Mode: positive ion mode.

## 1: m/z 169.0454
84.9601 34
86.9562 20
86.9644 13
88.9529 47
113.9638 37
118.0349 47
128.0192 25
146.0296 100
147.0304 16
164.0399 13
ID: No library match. Formula: undetermined. Retention 8.4 min.

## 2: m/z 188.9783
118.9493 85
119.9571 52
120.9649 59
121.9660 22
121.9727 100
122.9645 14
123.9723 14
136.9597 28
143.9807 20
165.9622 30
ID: Reads as inorganic or metal-containing ion. Retention 8.3 min.

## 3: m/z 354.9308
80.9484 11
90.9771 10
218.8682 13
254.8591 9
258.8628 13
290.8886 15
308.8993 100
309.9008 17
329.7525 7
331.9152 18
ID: Reads as inorganic or metal-containing ion. Retention 8.3 min.

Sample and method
Instrument: Q Exactive
Study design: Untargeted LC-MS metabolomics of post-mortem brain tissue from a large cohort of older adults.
Sample: run type: blank
Project: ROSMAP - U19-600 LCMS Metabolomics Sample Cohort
Keywords: brain
MassIVE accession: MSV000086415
